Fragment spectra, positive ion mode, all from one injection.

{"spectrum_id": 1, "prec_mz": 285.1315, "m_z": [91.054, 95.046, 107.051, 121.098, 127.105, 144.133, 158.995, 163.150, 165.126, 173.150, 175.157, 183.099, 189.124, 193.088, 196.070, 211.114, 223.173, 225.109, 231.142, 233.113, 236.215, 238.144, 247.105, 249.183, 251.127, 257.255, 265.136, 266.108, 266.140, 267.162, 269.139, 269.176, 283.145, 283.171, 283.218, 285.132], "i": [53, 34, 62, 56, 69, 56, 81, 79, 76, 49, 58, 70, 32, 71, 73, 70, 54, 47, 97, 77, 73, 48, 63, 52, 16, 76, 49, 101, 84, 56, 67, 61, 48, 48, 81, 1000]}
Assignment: Best ion formula, uncertain: C12H22NaO6+. Another ion of the same compound would help confirm this. It comes off at 175 s.

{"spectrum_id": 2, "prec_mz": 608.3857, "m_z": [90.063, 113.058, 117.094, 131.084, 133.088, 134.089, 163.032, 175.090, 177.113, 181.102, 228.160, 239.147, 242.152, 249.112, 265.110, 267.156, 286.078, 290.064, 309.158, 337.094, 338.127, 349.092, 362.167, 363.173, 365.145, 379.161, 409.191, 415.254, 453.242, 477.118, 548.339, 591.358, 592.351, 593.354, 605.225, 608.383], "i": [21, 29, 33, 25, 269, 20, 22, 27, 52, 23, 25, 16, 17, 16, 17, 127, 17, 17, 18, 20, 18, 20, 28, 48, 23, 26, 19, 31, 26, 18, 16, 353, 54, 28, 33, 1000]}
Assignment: Composition C26H58NO14+; not identified further. A better scan would help confirm this. It comes off at 177 s.
Peak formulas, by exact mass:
177.113 C8H17O4+
181.102 C14H13+
228.160 C12H22NO3+
249.112 C14H17O4+
286.078 C8H16NO10+
362.167 C12H28NO11+
415.254 C18H39O10+
591.358 C26H55O14+
592.351 C25H54NO14+
608.383 C26H58NO14+ (precursor)

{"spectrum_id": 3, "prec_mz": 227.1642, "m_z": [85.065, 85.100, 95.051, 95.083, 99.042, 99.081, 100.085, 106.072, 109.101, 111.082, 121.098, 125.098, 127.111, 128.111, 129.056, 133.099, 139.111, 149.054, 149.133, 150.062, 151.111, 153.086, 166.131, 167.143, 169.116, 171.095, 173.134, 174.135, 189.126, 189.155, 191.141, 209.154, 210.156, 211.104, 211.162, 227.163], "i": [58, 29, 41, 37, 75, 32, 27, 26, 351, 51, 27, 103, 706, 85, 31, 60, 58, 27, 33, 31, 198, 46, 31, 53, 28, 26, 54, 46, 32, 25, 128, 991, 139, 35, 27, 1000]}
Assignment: Ion C13H23O3+, likely [M+H]+ of C13H22O3; structure open. It comes off at 178 s.
Candidates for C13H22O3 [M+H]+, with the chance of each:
18% 6,6-dimethyl-2,5,10-undecanetrione, CC(=O)CCCC(C)(C)C(=O)CCC(C)=O
82% other
Peak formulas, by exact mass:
85.065 C5H9O+
109.101 C8H13+
127.111 C8H15O+
139.111 C9H15O+
151.111 C10H15O+
167.143 C11H19O+
173.134 C13H17+
209.154 C13H21O2+
227.163 C13H23O3+ (precursor)

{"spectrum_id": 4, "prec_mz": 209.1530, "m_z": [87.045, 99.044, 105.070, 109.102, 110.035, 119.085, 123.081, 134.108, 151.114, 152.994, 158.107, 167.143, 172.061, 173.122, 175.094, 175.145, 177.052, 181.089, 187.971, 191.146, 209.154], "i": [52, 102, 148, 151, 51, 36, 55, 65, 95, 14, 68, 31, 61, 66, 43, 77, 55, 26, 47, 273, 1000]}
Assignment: Ion C13H21O2+, likely [M+H]+ of C13H20O2; structure open. It comes off at 179 s.

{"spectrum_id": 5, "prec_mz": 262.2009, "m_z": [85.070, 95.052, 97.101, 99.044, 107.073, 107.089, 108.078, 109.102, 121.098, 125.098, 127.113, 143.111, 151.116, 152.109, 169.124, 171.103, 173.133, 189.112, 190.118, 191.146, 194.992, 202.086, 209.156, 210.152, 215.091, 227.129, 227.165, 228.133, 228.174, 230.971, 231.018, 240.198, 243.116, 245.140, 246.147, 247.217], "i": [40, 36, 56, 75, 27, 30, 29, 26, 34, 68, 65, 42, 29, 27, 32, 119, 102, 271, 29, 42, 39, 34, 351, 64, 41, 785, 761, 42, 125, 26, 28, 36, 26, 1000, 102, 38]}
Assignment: Best ion formula, uncertain: C13H28NO4+. Some main peaks are unassigned, so the spectrum may be mixed. It comes off at 179 s.

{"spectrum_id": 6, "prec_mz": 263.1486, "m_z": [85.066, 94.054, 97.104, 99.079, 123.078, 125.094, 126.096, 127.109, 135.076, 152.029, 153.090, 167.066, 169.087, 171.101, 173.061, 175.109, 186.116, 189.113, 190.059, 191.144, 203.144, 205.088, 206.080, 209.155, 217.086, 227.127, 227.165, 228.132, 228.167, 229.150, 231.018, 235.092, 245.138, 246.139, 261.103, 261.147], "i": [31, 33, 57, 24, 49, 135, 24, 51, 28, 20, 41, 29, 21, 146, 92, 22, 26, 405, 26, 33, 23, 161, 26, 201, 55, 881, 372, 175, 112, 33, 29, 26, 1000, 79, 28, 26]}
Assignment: Ion C12H23O6+, likely [M+H]+ of C12H22O6; structure open. Class: Hydroxy acids and derivatives. A better scan would help confirm this. It comes off at 180 s.
Peak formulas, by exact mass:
171.101 C9H15O3+
189.113 C9H17O4+
227.127 C12H19O4+
245.138 C12H21O5+

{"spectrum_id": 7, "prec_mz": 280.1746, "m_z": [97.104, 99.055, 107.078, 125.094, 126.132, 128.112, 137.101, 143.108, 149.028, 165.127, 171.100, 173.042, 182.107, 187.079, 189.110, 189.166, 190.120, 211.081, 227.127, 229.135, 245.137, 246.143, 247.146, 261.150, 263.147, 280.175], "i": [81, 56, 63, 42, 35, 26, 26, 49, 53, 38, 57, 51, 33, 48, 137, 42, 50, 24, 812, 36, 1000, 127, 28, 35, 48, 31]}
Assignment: Best ion formula, uncertain: C12H26NO6+. Another ion of the same compound would help confirm this. It comes off at 180 s.
Peak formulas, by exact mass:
143.108 C8H15O2+
227.127 C12H19O4+
245.137 C12H21O5+
280.175 C12H26NO6+ (precursor)

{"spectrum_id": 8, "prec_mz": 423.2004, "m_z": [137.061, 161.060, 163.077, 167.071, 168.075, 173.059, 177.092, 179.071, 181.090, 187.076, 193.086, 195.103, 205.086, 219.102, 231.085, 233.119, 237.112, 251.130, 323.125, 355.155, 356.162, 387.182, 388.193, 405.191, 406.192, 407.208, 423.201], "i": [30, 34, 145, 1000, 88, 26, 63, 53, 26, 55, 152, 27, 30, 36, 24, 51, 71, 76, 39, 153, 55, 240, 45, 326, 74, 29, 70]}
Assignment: Tentatively 5,5'-Dimethoxysecoisolariciresinol, COc1cc(CC(CO)C(CO)Cc2cc(OC)c(O)c(OC)c2)cc(OC)c1O (C22H30O8, [M+H]+). Class: Dibenzylbutane lignans. It comes off at 182 s.
Candidates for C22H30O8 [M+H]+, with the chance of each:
57% 5,5'-Dimethoxysecoisolariciresinol, COc1cc(CC(CO)C(CO)Cc2cc(OC)c(O)c(OC)c2)cc(OC)c1O
43% other
Peak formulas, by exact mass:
163.077 C10H11O2+
167.071 C9H11O3+
177.092 C11H13O2+
179.071 C10H11O3+
187.076 C12H11O2+
193.086 C11H13O3+
233.119 C14H17O3+
237.112 C13H17O4+
251.130 C14H19O4+
355.155 C21H23O5+
387.182 C22H27O6+
405.191 C22H29O7+
423.201 C22H31O8+ (precursor)

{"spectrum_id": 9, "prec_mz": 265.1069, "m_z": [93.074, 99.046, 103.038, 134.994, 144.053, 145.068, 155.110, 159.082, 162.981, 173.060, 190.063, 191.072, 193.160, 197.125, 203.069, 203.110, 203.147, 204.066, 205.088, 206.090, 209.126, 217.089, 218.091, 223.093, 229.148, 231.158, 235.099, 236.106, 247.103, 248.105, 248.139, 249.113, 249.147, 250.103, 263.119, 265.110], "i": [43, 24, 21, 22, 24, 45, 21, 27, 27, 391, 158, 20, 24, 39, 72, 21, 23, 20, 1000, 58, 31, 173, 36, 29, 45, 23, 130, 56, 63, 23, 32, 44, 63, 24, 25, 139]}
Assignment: Composition C14H17O5+; not identified further. A better scan would help confirm this. It comes off at 183 s.
Peak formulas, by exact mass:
173.060 C11H9O2+
203.069 C12H11O3+
205.088 C12H13O3+
265.110 C14H17O5+ (precursor)

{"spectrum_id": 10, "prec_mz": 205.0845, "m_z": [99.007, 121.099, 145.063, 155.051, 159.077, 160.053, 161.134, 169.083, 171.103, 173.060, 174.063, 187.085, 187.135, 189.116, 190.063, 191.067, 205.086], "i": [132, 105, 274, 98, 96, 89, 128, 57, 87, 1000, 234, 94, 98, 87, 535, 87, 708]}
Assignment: Ion C12H13O3+, likely [M+H]+ of C12H12O3; structure open. It comes off at 184 s.
Peak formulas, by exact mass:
99.007 C4H3O3+
173.060 C11H9O2+
205.086 C12H13O3+ (precursor)

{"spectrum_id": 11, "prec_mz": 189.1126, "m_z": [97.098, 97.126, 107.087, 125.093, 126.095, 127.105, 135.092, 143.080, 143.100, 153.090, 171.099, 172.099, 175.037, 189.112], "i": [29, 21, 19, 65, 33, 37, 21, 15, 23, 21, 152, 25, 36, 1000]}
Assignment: Ion C9H17O4+, likely [M+H]+ of C9H16O4; structure open. It comes off at 185 s.

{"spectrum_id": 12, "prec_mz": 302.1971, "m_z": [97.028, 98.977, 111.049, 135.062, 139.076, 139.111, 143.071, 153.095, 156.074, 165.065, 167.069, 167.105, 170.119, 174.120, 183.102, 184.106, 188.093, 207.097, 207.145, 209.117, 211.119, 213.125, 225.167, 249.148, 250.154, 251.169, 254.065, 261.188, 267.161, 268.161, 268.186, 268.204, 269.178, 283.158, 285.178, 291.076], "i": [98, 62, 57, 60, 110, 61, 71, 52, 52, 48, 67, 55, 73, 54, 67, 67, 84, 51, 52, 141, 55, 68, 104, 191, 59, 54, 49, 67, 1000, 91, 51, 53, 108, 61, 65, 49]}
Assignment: Best ion formula, uncertain: C15H28NO5+. It comes off at 185 s.
Peak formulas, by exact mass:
97.028 C5H5O2+
139.076 C8H11O2+
139.111 C9H15O+
143.071 C7H11O3+
170.119 C9H16NO2+
183.102 C10H15O3+
188.093 C8H14NO4+
209.117 C12H17O3+
249.148 C15H21O3+
267.161 C15H23O4+

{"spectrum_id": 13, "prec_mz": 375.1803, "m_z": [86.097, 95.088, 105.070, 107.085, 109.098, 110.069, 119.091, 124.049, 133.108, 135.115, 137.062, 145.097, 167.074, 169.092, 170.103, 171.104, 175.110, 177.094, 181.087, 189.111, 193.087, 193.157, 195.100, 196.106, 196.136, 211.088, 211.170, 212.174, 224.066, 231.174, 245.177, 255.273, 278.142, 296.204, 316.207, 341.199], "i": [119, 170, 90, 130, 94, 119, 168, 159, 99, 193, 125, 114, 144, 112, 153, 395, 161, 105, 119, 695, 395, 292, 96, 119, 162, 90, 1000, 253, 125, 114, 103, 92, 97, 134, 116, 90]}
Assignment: Small ions: 145.097 C6H13N2O2+, 86.097 C5H12N+. It comes off at 185 s.

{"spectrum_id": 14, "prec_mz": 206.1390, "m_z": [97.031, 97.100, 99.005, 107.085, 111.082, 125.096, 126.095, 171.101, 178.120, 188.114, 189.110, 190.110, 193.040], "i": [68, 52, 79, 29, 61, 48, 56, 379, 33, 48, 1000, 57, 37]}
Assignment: Composition C9H20NO4+; not identified further. A better scan would help confirm this. It comes off at 186 s.

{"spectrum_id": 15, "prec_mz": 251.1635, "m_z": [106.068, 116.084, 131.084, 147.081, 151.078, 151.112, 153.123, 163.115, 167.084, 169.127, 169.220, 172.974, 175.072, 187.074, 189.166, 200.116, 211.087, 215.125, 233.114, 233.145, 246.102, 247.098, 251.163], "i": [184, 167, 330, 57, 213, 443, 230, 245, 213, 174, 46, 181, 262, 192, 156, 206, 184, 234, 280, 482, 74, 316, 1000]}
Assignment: Composition C15H23O3+; not identified further. A better scan would help confirm this. Some main peaks are unassigned, so the spectrum may be mixed. It comes off at 187 s.

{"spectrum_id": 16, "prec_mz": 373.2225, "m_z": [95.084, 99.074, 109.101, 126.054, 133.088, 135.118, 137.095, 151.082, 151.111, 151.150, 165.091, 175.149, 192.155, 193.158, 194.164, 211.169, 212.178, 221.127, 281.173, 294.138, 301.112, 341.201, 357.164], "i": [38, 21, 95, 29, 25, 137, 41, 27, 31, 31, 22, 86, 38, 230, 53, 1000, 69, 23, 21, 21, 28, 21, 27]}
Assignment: [M+H]+ of C19H32O7; a weak lead is CC1=C(CCC(C)OC2OC(CO)C(O)C(O)C2O)C(C)(C)CC(=O)C1 or something close to it. Class: Fatty Acyls. It comes off at 187 s.
Candidates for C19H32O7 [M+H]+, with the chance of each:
53% CC1=C(CCC(C)OC2OC(CO)C(O)C(O)C2O)C(C)(C)CC(=O)C1
47% other
Peak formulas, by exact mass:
109.101 C8H13+
135.118 C10H15+
137.095 C9H13O+
175.149 C13H19+
193.158 C13H21O+
211.169 C13H23O2+

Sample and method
Organism: Homo sapiens
Acquired on: maXis
Study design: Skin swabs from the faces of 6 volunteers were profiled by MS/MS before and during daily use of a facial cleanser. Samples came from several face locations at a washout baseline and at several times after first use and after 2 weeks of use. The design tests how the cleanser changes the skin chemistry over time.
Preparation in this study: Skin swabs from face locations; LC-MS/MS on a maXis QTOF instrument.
Material: facial skin swab
Treatment: Colgate facial cleanser
Time: day 1, 24 hours after first use
Title: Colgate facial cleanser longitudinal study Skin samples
Tags: Facial cleanser, skin, temporal
